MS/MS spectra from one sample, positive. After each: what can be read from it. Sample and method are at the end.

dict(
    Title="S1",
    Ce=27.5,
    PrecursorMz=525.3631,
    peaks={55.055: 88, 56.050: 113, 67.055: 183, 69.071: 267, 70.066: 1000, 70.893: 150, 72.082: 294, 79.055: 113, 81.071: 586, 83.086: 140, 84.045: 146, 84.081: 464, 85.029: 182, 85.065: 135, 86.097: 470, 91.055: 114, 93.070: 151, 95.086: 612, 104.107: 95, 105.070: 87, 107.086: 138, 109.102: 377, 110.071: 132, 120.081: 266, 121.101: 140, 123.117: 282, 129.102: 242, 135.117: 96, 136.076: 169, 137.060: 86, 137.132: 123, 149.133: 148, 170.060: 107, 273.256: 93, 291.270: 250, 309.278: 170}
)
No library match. Formula: undetermined. Low-mass fragments fit 149.133 C11H17+, 137.060 C8H9O2+, 136.076 C8H10NO+, 135.117 C10H15+, 129.102 C6H13N2O+, 123.117 C9H15+, 121.101 C9H13+, 120.081 C8H10N+, 110.071 C5H8N3+, 109.102 C8H13+, 107.086 C8H11+, 105.070 C8H9+, 104.107 C5H14NO+, 95.086 C7H11+, 93.070 C7H9+, 91.055 C7H7+, 86.097 C5H12N+, 85.065 C5H9O+, 85.029 C4H5O2+, 84.081 C5H10N+, 84.045 C4H6NO+, 83.086 C6H11+, 81.071 C6H9+, 79.055 C6H7+, 67.055 C5H7+, 56.050 C3H6N+. Commonly read as 136.076 (tyrosine immonium), 120.081 (phenylalanine immonium), 86.097 (leucine or isoleucine immonium), though other structures fit.

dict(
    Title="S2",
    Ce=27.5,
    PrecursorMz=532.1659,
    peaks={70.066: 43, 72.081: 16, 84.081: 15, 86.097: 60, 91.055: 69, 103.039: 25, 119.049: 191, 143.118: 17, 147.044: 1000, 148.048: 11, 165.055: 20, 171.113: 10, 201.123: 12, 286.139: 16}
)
C22H30NO14+; most likely C22H26O14 as [M+NH4]+. No structure assigned. Confidence 0.80.
Fragment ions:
m/z 91.055 C7H7+
m/z 119.049 C8H7O+
m/z 147.044 C9H7O2+

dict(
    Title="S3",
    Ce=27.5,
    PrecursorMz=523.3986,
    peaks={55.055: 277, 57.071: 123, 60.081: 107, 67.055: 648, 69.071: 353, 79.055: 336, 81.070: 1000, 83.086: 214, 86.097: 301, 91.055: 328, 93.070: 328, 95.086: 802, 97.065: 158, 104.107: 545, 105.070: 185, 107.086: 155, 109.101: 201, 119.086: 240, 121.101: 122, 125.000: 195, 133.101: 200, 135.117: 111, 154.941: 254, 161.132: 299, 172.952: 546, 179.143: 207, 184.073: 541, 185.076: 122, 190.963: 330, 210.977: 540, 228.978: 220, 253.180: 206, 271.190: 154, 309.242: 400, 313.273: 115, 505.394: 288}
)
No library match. Formula: undetermined. Low-mass fragments fit 161.132 C12H17+, 135.117 C10H15+, 133.101 C10H13+, 121.101 C9H13+, 119.086 C9H11+, 109.101 C8H13+, 107.086 C8H11+, 105.070 C8H9+, 104.107 C5H14NO+, 97.065 C6H9O+, 95.086 C7H11+, 93.070 C7H9+, 91.055 C7H7+, 86.097 C5H12N+, 83.086 C6H11+, 81.070 C6H9+, 79.055 C6H7+, 69.071 C5H9+. Commonly read as 104.107 (choline), 91.055 (benzyl or tropylium), though other structures fit.

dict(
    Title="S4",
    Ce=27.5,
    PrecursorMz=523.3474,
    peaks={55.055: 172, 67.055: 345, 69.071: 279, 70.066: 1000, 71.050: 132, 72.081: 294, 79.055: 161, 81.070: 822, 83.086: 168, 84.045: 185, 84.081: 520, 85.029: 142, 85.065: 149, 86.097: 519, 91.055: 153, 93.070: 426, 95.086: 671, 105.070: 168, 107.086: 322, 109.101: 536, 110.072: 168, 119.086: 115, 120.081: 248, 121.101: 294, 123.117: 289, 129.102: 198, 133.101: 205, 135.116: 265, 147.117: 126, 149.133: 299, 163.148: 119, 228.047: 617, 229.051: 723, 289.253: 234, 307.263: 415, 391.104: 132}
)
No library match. Formula: undetermined. Low-mass fragments fit 163.148 C12H19+, 149.133 C11H17+, 147.117 C11H15+, 135.116 C10H15+, 133.101 C10H13+, 129.102 C6H13N2O+, 123.117 C9H15+, 121.101 C9H13+, 120.081 C8H10N+, 119.086 C9H11+, 110.072 C5H8N3+, 109.101 C8H13+, 107.086 C8H11+, 105.070 C8H9+, 95.086 C7H11+, 93.070 C7H9+, 91.055 C7H7+, 86.097 C5H12N+, 85.065 C5H9O+, 84.081 C5H10N+, 84.045 C4H6NO+, 83.086 C6H11+, 81.070 C6H9+, 79.055 C6H7+, 72.081 C4H10N+, 71.050 C4H7O+. Commonly read as 120.081 (phenylalanine immonium), 110.072 (histidine immonium), 91.055 (benzyl or tropylium), though other structures fit.

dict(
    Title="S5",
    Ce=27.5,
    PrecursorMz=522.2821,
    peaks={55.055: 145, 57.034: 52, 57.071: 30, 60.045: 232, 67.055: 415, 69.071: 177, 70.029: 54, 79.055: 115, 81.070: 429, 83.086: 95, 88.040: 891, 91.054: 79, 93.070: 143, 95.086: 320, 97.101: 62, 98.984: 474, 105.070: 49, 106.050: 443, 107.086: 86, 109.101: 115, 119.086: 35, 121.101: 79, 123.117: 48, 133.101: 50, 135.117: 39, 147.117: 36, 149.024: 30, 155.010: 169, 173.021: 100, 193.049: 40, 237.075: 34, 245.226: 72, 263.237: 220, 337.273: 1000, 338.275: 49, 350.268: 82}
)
A weak lead: LPS 18:2, C24H44NO9P, [M+H]+. Confidence 0.65.
Fragment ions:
m/z 55.055 C4H7+
m/z 57.034 C3H5O+
m/z 60.045 C2H6NO+
m/z 67.055 C5H7+
m/z 69.071 C5H9+
m/z 70.029 C3H4NO+
m/z 79.055 C6H7+
m/z 81.070 C6H9+
m/z 83.086 C6H11+
m/z 88.040 C3H6NO2+
m/z 91.054 C7H7+
m/z 93.070 C7H9+
m/z 95.086 C7H11+
m/z 97.101 C7H13+
m/z 98.984 H4O4P+
m/z 105.070 C8H9+
m/z 106.050 C3H8NO3+
m/z 107.086 C8H11+
m/z 109.101 C8H13+
m/z 121.101 C9H13+
m/z 123.117 C9H15+
m/z 133.101 C10H13+
m/z 155.010 C3H8O5P+
m/z 173.021 C3H10O6P+
m/z 193.049 C10H9O4+
m/z 245.226 C18H29+
m/z 263.237 C18H31O+
m/z 337.273 C21H37O3+
m/z 350.268 C21H36NO3+

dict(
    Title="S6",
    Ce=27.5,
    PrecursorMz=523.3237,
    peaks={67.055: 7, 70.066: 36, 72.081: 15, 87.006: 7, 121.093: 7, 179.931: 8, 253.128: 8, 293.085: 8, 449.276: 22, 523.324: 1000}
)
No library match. Formula: undetermined. Low-mass fragments fit 72.081 C4H10N+, 67.055 C5H7+.

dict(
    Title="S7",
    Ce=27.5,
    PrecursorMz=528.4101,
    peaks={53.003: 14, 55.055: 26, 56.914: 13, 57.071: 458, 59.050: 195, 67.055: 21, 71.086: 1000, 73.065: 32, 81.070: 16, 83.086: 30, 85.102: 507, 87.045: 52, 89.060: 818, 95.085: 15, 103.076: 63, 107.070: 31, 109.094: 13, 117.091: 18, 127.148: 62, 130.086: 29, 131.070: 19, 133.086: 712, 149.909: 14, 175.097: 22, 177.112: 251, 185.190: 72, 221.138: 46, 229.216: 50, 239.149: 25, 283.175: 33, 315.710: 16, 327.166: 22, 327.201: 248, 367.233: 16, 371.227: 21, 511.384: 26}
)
Tentatively CCCCCCCCCCOCCOCCOCCOCCOCCOCCOCCOCCO or a related isomer (C26H54O9, [M+NH4]+). Confidence 0.69.
Possible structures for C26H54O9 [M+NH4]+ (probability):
CCCCCCCCCCOCCOCCOCCOCCOCCOCCOCCOCCO (0.69)
not listed (0.31)
Fragment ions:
m/z 57.071 C4H9+
m/z 59.050 C3H7O+
m/z 71.086 C5H11+
m/z 85.102 C6H13+
m/z 87.045 C4H7O2+
m/z 89.060 C4H9O2+
m/z 103.076 C5H11O2+
m/z 127.148 C9H19+
m/z 133.086 C6H13O3+
m/z 177.112 C8H17O4+
m/z 185.190 C12H25O+
m/z 221.138 C10H21O5+
m/z 229.216 C14H29O2+
m/z 327.201 C14H31O8+

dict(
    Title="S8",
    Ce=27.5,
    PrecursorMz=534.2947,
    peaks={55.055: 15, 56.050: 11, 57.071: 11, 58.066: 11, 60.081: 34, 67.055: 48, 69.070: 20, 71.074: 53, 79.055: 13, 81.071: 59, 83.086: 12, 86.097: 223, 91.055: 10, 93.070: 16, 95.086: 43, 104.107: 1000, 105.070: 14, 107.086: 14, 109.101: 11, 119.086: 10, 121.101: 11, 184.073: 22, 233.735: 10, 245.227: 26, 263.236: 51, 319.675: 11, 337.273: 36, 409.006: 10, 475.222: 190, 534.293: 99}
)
Probably LPC 16:0, C24H50NO7P, as [M+K]+. Confidence 0.80.
Fragment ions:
m/z 67.055 C5H7+
m/z 81.071 C6H9+
m/z 86.097 C5H12N+
m/z 95.086 C7H11+
m/z 104.107 C5H14NO+
m/z 475.222 C21H41KO7P+ (loss of C3H9N)
m/z 534.293 precursor

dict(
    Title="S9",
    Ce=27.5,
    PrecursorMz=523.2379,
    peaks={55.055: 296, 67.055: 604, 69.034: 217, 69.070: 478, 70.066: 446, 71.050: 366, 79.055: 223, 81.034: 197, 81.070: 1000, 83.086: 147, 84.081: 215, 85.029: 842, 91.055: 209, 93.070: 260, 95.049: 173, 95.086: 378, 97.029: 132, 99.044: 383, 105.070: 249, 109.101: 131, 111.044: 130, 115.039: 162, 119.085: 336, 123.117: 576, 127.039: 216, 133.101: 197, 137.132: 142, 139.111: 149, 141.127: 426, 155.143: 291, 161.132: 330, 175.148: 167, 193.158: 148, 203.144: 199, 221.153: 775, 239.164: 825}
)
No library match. Formula: undetermined. Low-mass fragments fit 161.132 C12H17+, 155.143 C10H19O+, 141.127 C9H17O+, 137.132 C10H17+, 133.101 C10H13+, 127.039 C6H7O3+, 123.117 C9H15+, 119.085 C9H11+, 115.039 C5H7O3+, 111.044 C6H7O2+, 109.101 C8H13+, 105.070 C8H9+, 99.044 C5H7O2+, 97.029 C5H5O2+, 95.086 C7H11+, 95.049 C6H7O+, 93.070 C7H9+, 91.055 C7H7+, 85.029 C4H5O2+, 84.081 C5H10N+, 83.086 C6H11+, 81.070 C6H9+, 81.034 C5H5O+, 79.055 C6H7+, 71.050 C4H7O+, 70.066 C4H8N+, 69.070 C5H9+, 69.034 C4H5O+. Commonly read as 91.055 (benzyl or tropylium), 84.081 (lysine or pipecolate immonium), 70.066 (proline immonium), though other structures fit.

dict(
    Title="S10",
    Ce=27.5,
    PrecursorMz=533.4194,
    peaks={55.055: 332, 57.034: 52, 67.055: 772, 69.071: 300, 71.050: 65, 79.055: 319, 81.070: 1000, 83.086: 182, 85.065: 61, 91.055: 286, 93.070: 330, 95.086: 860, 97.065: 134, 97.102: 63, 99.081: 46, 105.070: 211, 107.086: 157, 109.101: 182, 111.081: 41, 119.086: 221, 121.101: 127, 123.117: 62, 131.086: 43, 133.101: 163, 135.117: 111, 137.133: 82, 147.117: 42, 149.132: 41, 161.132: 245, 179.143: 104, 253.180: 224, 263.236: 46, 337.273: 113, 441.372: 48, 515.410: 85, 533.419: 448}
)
Best ion formula, uncertain: C33H57O5+.
Fragment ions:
m/z 55.055 C4H7+
m/z 57.034 C3H5O+
m/z 67.055 C5H7+
m/z 69.071 C5H9+
m/z 71.050 C4H7O+
m/z 79.055 C6H7+
m/z 81.070 C6H9+
m/z 83.086 C6H11+
m/z 85.065 C5H9O+
m/z 91.055 C7H7+
m/z 93.070 C7H9+
m/z 95.086 C7H11+
m/z 97.065 C6H9O+
m/z 97.102 C7H13+
m/z 99.081 C6H11O+
m/z 105.070 C8H9+
m/z 107.086 C8H11+
m/z 109.101 C8H13+
m/z 111.081 C7H11O+
m/z 119.086 C9H11+
m/z 121.101 C9H13+
m/z 123.117 C9H15+
m/z 131.086 C10H11+
m/z 133.101 C10H13+
m/z 135.117 C10H15+
m/z 137.133 C10H17+
m/z 147.117 C11H15+
m/z 149.132 C11H17+
m/z 161.132 C12H17+
m/z 179.143 C12H19O+
m/z 253.180 C15H25O3+
m/z 337.273 C21H37O3+
m/z 441.372 C30H49O2+ (loss of C3H8O3)
m/z 515.410 C33H55O4+ (loss of H2O)
m/z 533.419 precursor

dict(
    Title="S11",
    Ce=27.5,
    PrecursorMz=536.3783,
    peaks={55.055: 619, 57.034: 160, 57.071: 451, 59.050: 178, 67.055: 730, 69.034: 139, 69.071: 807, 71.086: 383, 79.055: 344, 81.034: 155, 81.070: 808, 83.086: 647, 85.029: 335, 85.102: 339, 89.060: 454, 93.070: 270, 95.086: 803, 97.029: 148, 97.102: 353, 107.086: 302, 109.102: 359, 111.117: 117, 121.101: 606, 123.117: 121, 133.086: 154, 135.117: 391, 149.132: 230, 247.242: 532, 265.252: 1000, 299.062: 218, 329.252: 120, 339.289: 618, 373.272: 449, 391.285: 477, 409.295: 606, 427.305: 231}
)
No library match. Formula: undetermined. Low-mass fragments fit 149.132 C11H17+, 135.117 C10H15+, 133.086 C6H13O3+, 123.117 C9H15+, 121.101 C9H13+, 111.117 C8H15+, 109.102 C8H13+, 107.086 C8H11+, 97.102 C7H13+, 97.029 C5H5O2+, 95.086 C7H11+, 93.070 C7H9+, 89.060 C4H9O2+, 85.102 C6H13+, 85.029 C4H5O2+, 83.086 C6H11+, 81.070 C6H9+, 79.055 C6H7+, 71.086 C5H11+. Commonly read as 133.086 (polyethylene glycol unit), 89.060 (polyethylene glycol unit), though other structures fit.

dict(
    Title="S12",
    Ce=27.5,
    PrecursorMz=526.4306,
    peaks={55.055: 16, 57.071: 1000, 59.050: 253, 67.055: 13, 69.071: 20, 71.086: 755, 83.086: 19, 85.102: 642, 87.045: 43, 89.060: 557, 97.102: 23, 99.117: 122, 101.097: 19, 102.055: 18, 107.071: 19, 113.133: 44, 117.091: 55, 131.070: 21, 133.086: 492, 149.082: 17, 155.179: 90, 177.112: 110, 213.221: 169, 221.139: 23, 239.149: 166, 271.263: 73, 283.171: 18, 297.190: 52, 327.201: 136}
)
Tentatively CCCCCCCCCCCCCOCCOCCOCCOCCOCCOCCOCCO or a related isomer (C27H56O8, [M+NH4]+). Likely class: Organooxygen compounds. Confidence 0.66.
Possible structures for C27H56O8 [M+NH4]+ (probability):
CCCCCCCCCCCCCOCCOCCOCCOCCOCCOCCOCCO (0.66)
CC(C)CCCCCCCCCCOCCOCCOCCOCCOCCOCCOCCO (0.04)
not listed (0.30)
Fragment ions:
m/z 57.071 C4H9+
m/z 59.050 C3H7O+
m/z 71.086 C5H11+
m/z 85.102 C6H13+
m/z 87.045 C4H7O2+
m/z 99.117 C7H15+
m/z 113.133 C8H17+
m/z 117.091 C6H13O2+
m/z 155.179 C11H23+
m/z 213.221 C14H29O+
m/z 239.149 C10H23O6+
m/z 271.263 C17H35O2+
m/z 327.201 C14H31O8+

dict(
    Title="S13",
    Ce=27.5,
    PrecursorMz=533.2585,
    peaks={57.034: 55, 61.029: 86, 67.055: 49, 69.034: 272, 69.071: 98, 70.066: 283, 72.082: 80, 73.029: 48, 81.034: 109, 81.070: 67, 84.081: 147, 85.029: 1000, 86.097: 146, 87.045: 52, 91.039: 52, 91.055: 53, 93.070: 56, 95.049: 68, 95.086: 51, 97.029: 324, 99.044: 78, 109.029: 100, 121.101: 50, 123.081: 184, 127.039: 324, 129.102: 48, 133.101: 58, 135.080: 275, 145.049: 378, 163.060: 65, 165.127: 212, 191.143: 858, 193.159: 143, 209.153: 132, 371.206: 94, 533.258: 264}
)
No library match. Formula: undetermined. Precursor loses C12H20O10 to 209.153. Low-mass fragments fit 165.127 C11H17O+, 135.080 C9H11O+, 133.101 C10H13+, 127.039 C6H7O3+, 123.081 C8H11O+, 109.029 C6H5O2+, 99.044 C5H7O2+, 97.029 C5H5O2+, 95.086 C7H11+, 95.049 C6H7O+, 93.070 C7H9+, 91.055 C7H7+, 91.039 C3H7O3+, 87.045 C4H7O2+, 86.097 C5H12N+, 85.029 C4H5O2+, 84.081 C5H10N+, 81.070 C6H9+, 81.034 C5H5O+, 70.066 C4H8N+. Commonly read as 70.066 (proline immonium), though other structures fit.

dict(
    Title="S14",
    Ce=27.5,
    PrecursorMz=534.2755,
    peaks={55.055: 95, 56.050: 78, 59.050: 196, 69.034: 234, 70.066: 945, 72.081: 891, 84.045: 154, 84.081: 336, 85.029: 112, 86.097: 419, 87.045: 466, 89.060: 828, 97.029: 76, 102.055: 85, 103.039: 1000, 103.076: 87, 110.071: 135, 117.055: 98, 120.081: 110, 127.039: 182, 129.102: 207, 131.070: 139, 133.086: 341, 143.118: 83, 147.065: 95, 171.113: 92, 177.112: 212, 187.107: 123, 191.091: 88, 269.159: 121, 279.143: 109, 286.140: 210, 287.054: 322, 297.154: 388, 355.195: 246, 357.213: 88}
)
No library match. Formula: undetermined. Low-mass fragments fit 171.113 C8H15N2O2+, 143.118 C7H15N2O+, 133.086 C6H13O3+, 131.070 C6H11O3+, 129.102 C6H13N2O+, 127.039 C6H7O3+, 120.081 C8H10N+, 117.055 C5H9O3+, 110.071 C5H8N3+, 103.076 C5H11O2+, 103.039 C4H7O3+, 102.055 C4H8NO2+, 97.029 C5H5O2+, 89.060 C4H9O2+, 87.045 C4H7O2+, 86.097 C5H12N+, 85.029 C4H5O2+, 84.081 C5H10N+, 84.045 C4H6NO+, 72.081 C4H10N+. Commonly read as 133.086 (polyethylene glycol unit), 89.060 (polyethylene glycol unit), 86.097 (leucine or isoleucine immonium), though other structures fit.

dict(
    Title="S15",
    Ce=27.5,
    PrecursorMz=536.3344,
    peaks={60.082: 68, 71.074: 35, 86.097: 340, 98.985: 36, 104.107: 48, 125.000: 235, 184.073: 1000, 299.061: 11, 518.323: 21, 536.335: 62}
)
C26H51NO8P+; most likely C26H50NO8P as [M+H]+. No structure assigned. Confidence 0.97.
Fragment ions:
m/z 60.082 C3H10N+
m/z 86.097 C5H12N+
m/z 104.107 C5H14NO+
m/z 125.000 C2H6O4P+
m/z 184.073 C5H15NO4P+
m/z 536.335 precursor

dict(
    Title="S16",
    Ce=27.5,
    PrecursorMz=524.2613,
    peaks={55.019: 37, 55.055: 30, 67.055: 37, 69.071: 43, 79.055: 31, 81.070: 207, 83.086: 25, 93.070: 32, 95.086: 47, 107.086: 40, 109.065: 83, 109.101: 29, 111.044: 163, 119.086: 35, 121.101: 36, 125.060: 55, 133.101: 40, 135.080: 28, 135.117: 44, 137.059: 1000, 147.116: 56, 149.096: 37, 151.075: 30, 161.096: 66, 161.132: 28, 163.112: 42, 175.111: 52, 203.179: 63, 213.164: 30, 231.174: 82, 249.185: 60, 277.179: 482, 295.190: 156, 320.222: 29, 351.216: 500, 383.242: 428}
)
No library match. Candidate ion formulas, none certain: C23H43NO10P+ (97% of fragment height); C28H39NNaO7+ (97% of fragment height). If C23H43NO10P+: main product ions: 383.242 C21H35O6+, 351.216 C20H31O5+, 295.190 C17H27O4+, 277.179 C17H25O3+, 249.185 C16H25O2+, 231.174 C16H23O+, 203.179 C15H23+, 175.111 C12H15O+, 163.112 C11H15O+, 161.096 C11H13O+, 147.116 C11H15+, 137.059 C8H9O2+, 135.117 C10H15+, 133.101 C10H13+, 125.060 C7H9O2+, 111.044 C6H7O2+, 109.065 C7H9O+, 107.086 C8H11+, 95.086 C7H11+, 81.070 C6H9+, 69.071 C5H9+. Precursor loses C2H8NO4P to 383.242.

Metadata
Study organism: Polygonatum cyrtonema
MS platform: Q Exactive
Data set: Reference metabolome of Polygonatum cyrtonema, several tissues, redundant spectra removed
